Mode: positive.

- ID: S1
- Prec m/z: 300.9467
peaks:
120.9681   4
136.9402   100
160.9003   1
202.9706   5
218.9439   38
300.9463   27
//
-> Likely inorganic or metal-containing ion. RT 29 s.

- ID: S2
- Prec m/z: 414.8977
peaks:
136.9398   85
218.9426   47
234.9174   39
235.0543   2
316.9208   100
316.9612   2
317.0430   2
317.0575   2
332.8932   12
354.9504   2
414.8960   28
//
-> Likely inorganic or metal-containing ion. RT 30 s.

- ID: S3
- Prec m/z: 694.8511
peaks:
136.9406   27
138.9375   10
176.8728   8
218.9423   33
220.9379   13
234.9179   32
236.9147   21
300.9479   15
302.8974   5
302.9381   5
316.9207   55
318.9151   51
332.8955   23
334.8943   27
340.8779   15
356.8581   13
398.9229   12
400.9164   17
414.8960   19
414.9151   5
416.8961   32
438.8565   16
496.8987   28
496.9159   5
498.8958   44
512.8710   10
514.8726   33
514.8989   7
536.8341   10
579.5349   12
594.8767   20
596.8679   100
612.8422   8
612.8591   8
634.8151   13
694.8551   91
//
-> Likely inorganic or metal-containing ion. RT 28 s.

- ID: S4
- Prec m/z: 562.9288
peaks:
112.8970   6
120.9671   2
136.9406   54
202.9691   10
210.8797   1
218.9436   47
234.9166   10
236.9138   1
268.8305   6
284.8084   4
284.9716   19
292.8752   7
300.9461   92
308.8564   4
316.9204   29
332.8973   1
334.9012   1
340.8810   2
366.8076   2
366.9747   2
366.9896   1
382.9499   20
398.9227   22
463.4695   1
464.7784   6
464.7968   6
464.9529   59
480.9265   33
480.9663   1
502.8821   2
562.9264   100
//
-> Likely inorganic or metal-containing ion. RT 27 s.

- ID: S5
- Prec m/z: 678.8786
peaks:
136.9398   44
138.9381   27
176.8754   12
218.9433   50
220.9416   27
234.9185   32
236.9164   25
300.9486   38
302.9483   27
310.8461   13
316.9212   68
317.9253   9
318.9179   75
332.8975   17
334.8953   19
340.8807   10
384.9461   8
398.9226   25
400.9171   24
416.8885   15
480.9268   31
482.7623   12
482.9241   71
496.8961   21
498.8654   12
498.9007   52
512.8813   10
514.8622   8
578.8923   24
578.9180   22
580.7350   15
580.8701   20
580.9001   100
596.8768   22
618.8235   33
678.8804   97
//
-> Likely inorganic or metal-containing ion. RT 28 s.

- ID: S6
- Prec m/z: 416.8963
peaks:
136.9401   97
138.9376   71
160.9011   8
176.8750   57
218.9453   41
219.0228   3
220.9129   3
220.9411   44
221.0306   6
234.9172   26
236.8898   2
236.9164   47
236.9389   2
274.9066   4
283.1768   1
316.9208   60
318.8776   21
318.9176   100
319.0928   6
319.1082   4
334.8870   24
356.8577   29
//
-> Likely inorganic or metal-containing ion. RT 30 s.

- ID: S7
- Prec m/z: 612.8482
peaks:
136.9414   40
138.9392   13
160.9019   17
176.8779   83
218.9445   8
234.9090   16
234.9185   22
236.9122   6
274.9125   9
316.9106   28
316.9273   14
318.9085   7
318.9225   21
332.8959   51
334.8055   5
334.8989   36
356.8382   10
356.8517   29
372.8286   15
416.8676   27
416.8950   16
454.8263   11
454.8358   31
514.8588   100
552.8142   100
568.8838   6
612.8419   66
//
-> Likely inorganic or metal-containing ion. RT 31 s.

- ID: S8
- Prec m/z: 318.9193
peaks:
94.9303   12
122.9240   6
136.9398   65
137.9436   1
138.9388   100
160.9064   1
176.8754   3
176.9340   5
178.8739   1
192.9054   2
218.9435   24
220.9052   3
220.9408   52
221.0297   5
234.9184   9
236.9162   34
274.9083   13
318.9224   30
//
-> Likely inorganic or metal-containing ion. RT 29 s.

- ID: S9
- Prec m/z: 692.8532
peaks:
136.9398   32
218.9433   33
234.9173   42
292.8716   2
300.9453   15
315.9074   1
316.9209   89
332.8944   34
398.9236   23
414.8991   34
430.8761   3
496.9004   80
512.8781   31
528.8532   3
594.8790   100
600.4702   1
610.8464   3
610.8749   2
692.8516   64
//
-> Likely inorganic or metal-containing ion. RT 28 s.

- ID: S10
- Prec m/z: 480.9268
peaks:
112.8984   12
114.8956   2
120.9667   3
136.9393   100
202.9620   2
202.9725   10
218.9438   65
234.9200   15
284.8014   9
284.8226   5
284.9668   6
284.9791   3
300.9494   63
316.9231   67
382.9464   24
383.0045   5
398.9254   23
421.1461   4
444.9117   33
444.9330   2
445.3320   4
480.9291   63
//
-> Likely inorganic or metal-containing ion. RT 30 s.

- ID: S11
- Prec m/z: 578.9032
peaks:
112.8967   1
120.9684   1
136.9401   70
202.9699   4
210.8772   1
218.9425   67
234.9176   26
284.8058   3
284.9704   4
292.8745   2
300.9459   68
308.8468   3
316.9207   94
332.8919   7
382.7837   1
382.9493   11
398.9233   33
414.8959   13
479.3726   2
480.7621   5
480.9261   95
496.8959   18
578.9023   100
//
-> Likely inorganic or metal-containing ion. RT 27 s.

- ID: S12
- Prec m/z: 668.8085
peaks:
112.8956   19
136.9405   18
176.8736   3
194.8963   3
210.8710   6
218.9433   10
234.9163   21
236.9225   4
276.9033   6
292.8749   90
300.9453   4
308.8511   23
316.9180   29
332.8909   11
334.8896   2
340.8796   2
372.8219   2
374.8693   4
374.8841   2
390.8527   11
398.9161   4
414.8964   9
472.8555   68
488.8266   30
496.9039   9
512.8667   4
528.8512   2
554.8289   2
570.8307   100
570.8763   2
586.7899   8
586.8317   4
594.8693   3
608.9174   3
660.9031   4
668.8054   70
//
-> Likely inorganic or metal-containing ion. RT 27 s.

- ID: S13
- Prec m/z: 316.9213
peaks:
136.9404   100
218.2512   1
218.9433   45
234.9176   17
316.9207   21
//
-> Reads as salt cluster ion (C4H9O8PNaK2+). RT 29 s.

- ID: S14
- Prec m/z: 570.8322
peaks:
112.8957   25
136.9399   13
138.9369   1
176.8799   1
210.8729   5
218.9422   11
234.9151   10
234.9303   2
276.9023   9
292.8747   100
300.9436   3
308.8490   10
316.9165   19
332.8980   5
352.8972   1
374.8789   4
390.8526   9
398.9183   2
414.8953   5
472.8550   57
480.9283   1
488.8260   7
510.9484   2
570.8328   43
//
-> Likely inorganic or metal-containing ion. RT 27 s.

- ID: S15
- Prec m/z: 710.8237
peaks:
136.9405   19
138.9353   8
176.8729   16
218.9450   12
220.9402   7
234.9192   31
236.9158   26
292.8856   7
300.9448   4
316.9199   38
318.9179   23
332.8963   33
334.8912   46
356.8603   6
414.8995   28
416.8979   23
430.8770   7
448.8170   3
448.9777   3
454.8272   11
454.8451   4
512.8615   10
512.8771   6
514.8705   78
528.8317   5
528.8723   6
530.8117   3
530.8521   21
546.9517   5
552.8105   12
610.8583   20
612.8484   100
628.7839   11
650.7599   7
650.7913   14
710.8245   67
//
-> Reads as salt cluster ion (C9H13O20PNa7K2+). RT 28 s.

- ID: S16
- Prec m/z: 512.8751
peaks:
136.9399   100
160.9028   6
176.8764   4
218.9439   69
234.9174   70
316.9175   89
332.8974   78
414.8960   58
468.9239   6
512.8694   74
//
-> Likely inorganic or metal-containing ion. RT 31 s.

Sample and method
Organism or sample type: Homo sapiens
Run details: clinical group: healthy control; method: positive mode QTOF; material: fasted plasma
Dataset: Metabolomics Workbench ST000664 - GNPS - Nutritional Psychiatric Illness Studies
Tags: Metabolomics Workbench, ST000664, MS analysis
Accession: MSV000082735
